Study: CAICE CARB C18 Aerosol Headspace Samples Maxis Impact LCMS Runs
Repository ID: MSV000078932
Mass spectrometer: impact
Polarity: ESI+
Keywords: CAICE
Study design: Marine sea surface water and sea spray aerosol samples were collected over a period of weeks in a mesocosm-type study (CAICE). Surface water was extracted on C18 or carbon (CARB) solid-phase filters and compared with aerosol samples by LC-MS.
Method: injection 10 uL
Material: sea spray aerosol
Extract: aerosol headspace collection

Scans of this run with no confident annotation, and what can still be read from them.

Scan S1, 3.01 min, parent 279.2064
180.1398 100 C11H18NO+ (C5H9NO lost)
122.0966 24 C8H12N+
209.1653 22 C12H21N2O+ (C4H6O lost)
168.1377 13 C10H18NO+
125.0952 10 C8H13O+
181.1437 10
105.0699 9 C8H9+
133.1000 8 C10H13+
192.1035 7 C11H14NO2+ (C5H13N lost)
162.1281 6 C11H16N+
149.0958 6 C10H13O+
110.0966 6 C7H12N+
145.1001 5 C11H13+
163.1090 5
210.1720 5
164.1174 5
194.1183 5 C11H16NO2+ (C5H11N lost)
123.0781 4
112.1135 4 C7H14N+
182.1468 4
Best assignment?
Best ion formula, uncertain: C16H27N2O2+.
Chance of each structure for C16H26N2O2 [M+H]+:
2-amino-2-(3-hydroxy-1-adamantyl)-1-pyrrolidin-1-ylethanone, NC(C(=O)N1CCCC1)C12CC3CC(CC(O)(C3)C1)C2: 0.38
none of these: 0.62

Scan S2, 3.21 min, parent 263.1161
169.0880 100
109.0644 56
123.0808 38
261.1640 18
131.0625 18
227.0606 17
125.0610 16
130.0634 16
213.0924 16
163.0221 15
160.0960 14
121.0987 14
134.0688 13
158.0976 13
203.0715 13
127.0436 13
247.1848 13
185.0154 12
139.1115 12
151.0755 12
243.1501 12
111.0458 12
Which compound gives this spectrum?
By mass alone: 111.0458 C6H7O2+.

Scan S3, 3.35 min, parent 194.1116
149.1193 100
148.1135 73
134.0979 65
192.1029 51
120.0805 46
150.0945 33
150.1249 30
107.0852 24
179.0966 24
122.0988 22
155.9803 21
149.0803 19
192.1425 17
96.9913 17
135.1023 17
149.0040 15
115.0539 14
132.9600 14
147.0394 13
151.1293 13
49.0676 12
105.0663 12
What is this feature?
Unassigned.

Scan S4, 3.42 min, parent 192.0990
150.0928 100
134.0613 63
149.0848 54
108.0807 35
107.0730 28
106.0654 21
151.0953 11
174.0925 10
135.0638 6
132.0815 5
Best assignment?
Formula candidates: C11H14NO2+ (85% of fragment height).

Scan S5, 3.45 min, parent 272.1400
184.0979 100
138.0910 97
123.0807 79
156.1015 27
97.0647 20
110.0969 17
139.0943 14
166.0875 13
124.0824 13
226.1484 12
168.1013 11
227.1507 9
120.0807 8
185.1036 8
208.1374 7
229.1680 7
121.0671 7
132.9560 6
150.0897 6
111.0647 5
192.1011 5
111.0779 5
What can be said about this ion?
By mass alone: 110.0969 C7H12N+. Formula candidates: C15H18N3O2+ (69% of fragment height).

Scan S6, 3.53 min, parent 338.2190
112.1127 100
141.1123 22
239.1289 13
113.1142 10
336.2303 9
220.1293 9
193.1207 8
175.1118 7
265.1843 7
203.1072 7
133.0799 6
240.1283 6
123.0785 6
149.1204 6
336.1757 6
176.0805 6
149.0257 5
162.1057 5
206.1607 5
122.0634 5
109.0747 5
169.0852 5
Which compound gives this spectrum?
By mass alone: 112.1127 C7H14N+. Formula candidates: C21H28N3O+ (63% of fragment height).

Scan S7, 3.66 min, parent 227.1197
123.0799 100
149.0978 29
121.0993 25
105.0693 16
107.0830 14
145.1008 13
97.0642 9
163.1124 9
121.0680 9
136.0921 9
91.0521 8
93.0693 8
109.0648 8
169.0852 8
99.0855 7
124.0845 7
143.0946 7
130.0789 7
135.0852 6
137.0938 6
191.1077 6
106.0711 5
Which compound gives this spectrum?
Formula candidates: C11H19N2OS+ (68% of fragment height).

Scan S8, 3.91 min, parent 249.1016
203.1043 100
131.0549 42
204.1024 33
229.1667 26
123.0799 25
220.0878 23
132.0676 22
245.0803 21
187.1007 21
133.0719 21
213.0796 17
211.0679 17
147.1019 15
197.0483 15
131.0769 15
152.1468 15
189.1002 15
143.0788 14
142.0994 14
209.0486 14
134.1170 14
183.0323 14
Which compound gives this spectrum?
Losses from the precursor: 2 H2O to 213.0796. By mass alone: 134.1170 C6H16NO2+.

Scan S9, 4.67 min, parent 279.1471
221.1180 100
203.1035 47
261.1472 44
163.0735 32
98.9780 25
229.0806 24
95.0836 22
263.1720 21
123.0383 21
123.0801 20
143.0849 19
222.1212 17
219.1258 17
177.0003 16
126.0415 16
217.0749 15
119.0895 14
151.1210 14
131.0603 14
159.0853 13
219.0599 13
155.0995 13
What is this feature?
Losses from the precursor: C2H4O2 to 219.1258.

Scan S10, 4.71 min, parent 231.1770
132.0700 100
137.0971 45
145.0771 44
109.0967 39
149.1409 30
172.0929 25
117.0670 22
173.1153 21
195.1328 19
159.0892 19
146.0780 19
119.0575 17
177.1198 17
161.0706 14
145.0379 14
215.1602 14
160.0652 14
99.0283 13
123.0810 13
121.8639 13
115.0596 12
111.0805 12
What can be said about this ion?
Not annotated.

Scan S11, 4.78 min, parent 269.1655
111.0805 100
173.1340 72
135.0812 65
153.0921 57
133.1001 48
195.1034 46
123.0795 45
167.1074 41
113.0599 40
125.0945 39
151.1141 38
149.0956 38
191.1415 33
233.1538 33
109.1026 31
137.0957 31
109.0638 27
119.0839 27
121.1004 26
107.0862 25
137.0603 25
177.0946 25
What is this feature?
By mass alone: 109.1026 C8H13+, 107.0862 C8H11+. Formula candidates: C15H26O2P+ (90% of fragment height); C17H21N2O+ (71% of fragment height).

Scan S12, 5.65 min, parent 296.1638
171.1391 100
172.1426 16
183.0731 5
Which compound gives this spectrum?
Formula candidates: C19H22NO2+ (34% of fragment height).

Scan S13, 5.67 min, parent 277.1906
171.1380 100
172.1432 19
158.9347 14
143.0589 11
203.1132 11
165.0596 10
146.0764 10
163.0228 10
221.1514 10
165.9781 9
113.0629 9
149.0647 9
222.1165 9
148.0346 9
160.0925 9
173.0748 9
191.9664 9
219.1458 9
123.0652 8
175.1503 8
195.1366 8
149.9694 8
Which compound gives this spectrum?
Formula candidates: C16H25N2O2+ (28% of fragment height).

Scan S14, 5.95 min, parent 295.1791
149.0244 100
163.1132 19 C11H15O+
150.0295 18
123.0835 16
221.1244 16
109.1010 8 C8H13+
197.1524 8
161.1376 8
239.1303 8
159.1172 7 C12H15+
277.1820 7
119.0811 6
122.0306 6
256.9552 6
186.1399 6
145.9564 6
159.0802 5 C11H11O+
91.0519 5
169.0643 5 C12H9O+
174.0810 5
133.1031 5 C10H13+
209.0462 5
Best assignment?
Best ion formula, uncertain: C19H23N2O+.

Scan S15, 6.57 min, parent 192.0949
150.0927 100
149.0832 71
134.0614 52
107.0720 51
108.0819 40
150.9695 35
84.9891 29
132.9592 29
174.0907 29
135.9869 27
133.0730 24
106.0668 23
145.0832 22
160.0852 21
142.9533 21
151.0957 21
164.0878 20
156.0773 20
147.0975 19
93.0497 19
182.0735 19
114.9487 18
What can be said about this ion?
No annotation.
